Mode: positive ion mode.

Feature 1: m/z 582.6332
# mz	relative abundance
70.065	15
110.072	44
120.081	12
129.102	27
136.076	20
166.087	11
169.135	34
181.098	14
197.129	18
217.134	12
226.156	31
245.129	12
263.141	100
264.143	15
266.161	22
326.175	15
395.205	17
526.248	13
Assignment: Small ions: 136.076 C8H10NO+, 129.102 C6H13N2O+, 120.081 C8H10N+, 70.065 C4H8N+. Often a marker: 136.076 (tyrosine immonium), 70.065 (proline immonium); isomers are possible. It comes off at 3.7 min.

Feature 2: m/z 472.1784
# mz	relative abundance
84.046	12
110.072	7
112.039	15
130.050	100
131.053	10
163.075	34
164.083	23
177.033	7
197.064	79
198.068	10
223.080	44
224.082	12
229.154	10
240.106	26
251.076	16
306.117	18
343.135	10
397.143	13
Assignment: Ion C20H30N3O8S+, likely [M+H]+ of C20H29N3O8S; structure open. A better scan would help confirm this. Confidence 0.74. It comes off at 3.6 min.
Fragment ions: 112.039 C5H6NO2+ | 130.050 C5H8NO3+ | 163.075 C10H11O2+ | 164.083 C5H14N3OS+ | 197.064 C6H13O7+ | 223.080 C8H15O7+ | 229.154 C11H21N2O3+ | 240.106 C8H18NO7+ | 251.076 C9H15O8+ | 306.117 C12H20NO8+ | 343.135 C16H23O8+ | 397.143 C18H25N2O6S+ (loss of C2H5NO2)

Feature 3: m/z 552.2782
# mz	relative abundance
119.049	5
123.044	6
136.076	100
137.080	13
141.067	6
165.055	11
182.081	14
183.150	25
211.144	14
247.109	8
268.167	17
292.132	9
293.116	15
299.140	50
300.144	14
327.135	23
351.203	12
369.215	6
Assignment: Small ions: 136.076 C8H10NO+, 123.044 C7H7O2+. Often a marker: 136.076 (tyrosine immonium); isomers are possible. It comes off at 3.6 min.

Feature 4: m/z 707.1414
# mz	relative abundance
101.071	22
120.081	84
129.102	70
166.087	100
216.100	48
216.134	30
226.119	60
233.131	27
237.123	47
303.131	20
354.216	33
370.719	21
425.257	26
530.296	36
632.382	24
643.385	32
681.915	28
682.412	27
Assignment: Small ions: 101.071 C4H9N2O+. It comes off at 3.7 min.

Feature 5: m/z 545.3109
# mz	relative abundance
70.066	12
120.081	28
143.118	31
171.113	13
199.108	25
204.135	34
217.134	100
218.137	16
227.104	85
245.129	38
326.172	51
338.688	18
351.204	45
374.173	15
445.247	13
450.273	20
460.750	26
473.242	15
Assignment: Ion C27H41N6O6+, likely [M+H]+ of C27H40N6O6; structure open. A better scan would help confirm this. Confidence 0.71. It comes off at 3.7 min.
Fragment ions: 120.081 C8H10N+ | 143.118 C7H15N2O+ | 171.113 C8H15N2O2+ | 199.108 C12H13N3+• | 245.129 C19H17+ | 326.172 C20H24NO3+ | 351.204 C22H27N2O2+ | 374.173 C24H24NO3+ | 473.242 C27H31N5O3+•
Structure candidates for C27H40N6O6 [M+H]+, most likely first: CC(C)CC(NC(=O)C(NC(=O)C(CCC(N)=O)NC(=O)C(N)Cc1c[nH]c2ccccc12)C(C)C)C(=O)O (in silico): 0.08 | CCC(C)C(NC(=O)C(NC(=O)C(CCC(N)=O)NC(=O)C(N)Cc1c[nH]c2ccccc12)C(C)C)C(=O)O (in silico): 0.04 | other: 0.88

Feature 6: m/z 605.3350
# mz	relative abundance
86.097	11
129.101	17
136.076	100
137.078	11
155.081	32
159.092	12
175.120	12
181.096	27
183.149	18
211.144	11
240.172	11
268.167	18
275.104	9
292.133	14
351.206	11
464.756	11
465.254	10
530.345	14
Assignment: Small ions: 136.076 C8H10NO+, 86.097 C5H12N+. Often a marker: 136.076 (tyrosine immonium); isomers are possible. It comes off at 3.7 min.

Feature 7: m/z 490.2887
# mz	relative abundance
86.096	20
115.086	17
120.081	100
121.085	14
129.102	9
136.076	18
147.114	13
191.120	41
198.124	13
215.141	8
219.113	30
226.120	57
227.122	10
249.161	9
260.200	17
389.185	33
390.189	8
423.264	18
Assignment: Small ions: 129.102 C6H13N2O+, 120.081 C8H10N+, 115.086 C5H11N2O+, 86.096 C5H12N+. Often a marker: 120.081 (phenylalanine immonium), 86.096 (leucine or isoleucine immonium); isomers are possible. It comes off at 3.6 min.

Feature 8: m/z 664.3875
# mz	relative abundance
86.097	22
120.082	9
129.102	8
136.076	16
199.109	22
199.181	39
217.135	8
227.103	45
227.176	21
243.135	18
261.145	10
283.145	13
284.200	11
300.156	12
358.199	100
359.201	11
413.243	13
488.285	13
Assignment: Small ions: 136.076 C8H10NO+. Often a marker: 136.076 (tyrosine immonium); isomers are possible. It comes off at 3.6 min.

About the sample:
Source: Mus musculus
Instrument: impact
Study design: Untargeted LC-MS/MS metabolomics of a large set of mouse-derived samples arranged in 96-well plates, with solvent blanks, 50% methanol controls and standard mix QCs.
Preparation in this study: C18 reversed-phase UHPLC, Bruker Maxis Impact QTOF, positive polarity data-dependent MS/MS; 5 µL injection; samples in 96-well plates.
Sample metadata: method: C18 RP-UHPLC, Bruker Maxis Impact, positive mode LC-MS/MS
Tags: GNPS, Metabolomics, mus musculus
